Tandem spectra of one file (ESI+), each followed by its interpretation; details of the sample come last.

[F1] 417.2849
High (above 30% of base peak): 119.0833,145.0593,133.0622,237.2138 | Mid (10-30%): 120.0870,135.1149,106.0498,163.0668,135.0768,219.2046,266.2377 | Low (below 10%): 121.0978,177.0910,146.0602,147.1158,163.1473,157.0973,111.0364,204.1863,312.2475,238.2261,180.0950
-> Low-mass fragments fit 145.0593 C5H9N2O3+. Retention 535 s.

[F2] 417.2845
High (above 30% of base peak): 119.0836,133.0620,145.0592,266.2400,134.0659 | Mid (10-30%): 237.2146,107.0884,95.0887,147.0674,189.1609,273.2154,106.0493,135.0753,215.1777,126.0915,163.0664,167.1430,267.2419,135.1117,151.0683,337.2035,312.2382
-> Low-mass fragments fit 145.0592 C5H9N2O3+, 106.0493 C3H8NO3+. Retention 538 s.

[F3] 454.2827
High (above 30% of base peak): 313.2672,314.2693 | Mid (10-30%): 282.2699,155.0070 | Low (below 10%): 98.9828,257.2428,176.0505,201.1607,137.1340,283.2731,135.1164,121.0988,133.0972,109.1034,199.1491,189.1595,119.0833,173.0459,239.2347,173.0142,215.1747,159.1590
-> Losses from the precursor: C2H8NO4P to 313.2672. Low-mass fragments fit 137.1340 C10H17+. Retention 545 s.

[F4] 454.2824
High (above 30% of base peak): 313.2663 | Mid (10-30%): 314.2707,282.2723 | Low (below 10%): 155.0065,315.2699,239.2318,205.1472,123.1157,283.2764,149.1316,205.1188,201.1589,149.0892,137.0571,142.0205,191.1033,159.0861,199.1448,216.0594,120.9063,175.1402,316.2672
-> Tentative composition C24H40NO7+. The call may need more than this one scan. Some main peaks are unassigned, so the spectrum may be mixed. Retention 546 s.

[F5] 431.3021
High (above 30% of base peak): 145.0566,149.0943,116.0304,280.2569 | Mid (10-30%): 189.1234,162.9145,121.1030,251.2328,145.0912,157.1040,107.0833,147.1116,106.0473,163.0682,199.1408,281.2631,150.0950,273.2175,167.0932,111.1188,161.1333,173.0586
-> Low-mass fragments fit 147.1116 C6H15N2O2+, 121.1030 C9H13+. Retention 554 s.

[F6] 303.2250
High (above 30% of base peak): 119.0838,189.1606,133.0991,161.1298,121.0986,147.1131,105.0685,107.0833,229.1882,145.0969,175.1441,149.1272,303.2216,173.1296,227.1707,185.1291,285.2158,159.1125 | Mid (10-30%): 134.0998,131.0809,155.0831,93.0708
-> Tentative formulas, best first: C15H31N2O4+ (86% of fragment height). The first would be C15H30N2O4 as [M+H]+. If C15H31N2O4+: fragments: 285.2158 C15H29N2O3+, 189.1606 C9H21N2O2+, 185.1291 C9H17N2O2+, 175.1441 C8H19N2O2+, 173.1296 C8H17N2O2+, 161.1298 C7H17N2O2+, 159.1125 C7H15N2O2+, 155.0831 C7H11N2O2+, 149.1272 C6H17N2O2+, 147.1131 C6H15N2O2+, 145.0969 C6H13N2O2+, 133.0991 C5H13N2O2+, 131.0809 C5H11N2O2+, 121.0986 C4H13N2O2+, 119.0838 C9H11+, 107.0833 C3H11N2O2+, 105.0685 C8H9+, 93.0708 C7H9+. Losses from the precursor: H2O to 285.2158. Retention 556 s.

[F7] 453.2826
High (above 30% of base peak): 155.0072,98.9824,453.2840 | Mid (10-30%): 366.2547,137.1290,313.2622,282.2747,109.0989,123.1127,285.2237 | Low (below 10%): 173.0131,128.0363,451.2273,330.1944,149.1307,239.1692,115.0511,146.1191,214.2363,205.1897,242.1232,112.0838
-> Not annotated. Retention 560 s.

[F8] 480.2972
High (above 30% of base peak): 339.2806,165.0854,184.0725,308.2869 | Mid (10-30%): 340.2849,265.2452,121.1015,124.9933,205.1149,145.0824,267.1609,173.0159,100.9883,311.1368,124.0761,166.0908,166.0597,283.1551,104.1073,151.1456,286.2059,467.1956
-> Losses from the precursor: C2H8NO4P to 339.2806. Low-mass fragments fit 104.1073 C5H14NO+. Retention 561 s.

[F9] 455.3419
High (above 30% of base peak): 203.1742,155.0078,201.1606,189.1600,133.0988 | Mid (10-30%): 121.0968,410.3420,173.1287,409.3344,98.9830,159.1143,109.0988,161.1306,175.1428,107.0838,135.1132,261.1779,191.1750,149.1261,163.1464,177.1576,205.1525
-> Losses from the precursor: CH2O2 to 409.3344. Retention 577 s.

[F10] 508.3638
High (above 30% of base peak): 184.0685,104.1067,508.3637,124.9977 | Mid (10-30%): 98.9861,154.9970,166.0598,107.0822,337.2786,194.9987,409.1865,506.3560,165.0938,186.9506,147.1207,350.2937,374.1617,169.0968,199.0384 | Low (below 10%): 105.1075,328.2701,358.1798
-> Low-mass fragments fit 104.1067 C5H14NO+. Commonly read as 104.1067 (choline), though other structures fit. Retention 581 s.

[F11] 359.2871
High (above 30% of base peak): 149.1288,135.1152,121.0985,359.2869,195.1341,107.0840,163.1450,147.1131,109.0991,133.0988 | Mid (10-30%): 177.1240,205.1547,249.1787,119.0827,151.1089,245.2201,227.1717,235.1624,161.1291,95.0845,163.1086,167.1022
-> Tentative formulas, best first: C19H39N2O4+ (87% of fragment height). Retention 589 s.

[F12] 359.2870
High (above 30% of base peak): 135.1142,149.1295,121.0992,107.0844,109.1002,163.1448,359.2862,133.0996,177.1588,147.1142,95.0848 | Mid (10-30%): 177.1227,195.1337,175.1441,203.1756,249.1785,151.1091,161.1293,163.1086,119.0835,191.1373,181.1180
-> No confident match or formula. Retention 599 s.

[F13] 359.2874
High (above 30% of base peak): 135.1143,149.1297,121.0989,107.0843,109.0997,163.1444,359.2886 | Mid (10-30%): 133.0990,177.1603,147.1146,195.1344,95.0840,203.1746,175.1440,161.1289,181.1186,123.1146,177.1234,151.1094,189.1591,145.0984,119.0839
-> Tentative formulas, best first: C19H39N2O4+ (96% of fragment height). Retention 601 s.

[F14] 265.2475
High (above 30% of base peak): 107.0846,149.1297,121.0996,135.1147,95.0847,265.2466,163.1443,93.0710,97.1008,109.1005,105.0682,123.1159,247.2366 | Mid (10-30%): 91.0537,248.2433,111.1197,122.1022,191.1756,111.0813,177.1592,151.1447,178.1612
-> Losses from the precursor: H2O to 247.2366. Retention 619 s.

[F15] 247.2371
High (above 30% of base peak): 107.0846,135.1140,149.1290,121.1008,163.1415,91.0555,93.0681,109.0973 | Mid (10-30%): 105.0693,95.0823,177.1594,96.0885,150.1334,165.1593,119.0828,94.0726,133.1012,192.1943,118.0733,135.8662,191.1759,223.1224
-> Tentative composition C16H32Na+. Retention 619 s.

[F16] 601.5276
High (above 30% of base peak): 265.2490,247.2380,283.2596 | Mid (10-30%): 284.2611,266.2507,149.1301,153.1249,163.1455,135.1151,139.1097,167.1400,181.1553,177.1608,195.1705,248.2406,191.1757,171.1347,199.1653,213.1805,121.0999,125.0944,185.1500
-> No confident match or formula. Retention 623 s.

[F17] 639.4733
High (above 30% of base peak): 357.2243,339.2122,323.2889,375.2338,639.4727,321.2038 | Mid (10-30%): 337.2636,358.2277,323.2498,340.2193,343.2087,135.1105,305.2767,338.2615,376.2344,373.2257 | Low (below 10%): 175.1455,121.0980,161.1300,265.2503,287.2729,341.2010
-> Unassigned. Retention 633 s.

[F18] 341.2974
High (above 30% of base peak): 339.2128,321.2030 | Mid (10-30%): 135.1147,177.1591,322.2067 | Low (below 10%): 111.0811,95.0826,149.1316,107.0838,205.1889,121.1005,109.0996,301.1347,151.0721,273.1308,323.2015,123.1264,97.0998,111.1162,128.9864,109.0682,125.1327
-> Low-mass fragments fit 111.1162 C8H15+, 97.0998 C7H13+. Retention 636 s.

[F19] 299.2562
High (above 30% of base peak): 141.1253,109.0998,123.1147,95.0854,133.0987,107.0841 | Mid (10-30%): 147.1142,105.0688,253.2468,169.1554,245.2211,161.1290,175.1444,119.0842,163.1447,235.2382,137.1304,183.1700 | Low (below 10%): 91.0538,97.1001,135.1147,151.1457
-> Tentative composition C18H35O3+. Some main peaks are unassigned, so the spectrum may be mixed. Retention 641 s.

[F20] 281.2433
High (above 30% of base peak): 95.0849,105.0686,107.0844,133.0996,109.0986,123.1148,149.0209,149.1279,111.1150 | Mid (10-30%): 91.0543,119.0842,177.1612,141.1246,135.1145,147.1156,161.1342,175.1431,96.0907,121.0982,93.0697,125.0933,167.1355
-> Low-mass fragments fit 111.1150 C8H15+. Retention 642 s.

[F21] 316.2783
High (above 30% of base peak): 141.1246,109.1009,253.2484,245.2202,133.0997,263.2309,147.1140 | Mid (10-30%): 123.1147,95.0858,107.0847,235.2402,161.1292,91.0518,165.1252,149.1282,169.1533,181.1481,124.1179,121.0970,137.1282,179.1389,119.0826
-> Tentative formulas, best first: C17H38N3S+ (53% of fragment height). Retention 649 s.

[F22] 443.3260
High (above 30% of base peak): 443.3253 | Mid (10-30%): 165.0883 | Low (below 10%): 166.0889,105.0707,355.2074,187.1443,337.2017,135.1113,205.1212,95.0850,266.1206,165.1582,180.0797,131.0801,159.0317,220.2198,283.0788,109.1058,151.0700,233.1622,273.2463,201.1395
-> Low-mass fragments fit 135.1113 C5H15N2O2+, 131.0801 C5H11N2O2+. Retention 658 s.

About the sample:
Source: Homo sapiens
MS platform: maXis
Study design: MS/MS data were collected from human stool samples in a time course study.
Material: stool
Method: maXis instrument, MS/MS
Study: Human Stool Study from Human Stool
MassIVE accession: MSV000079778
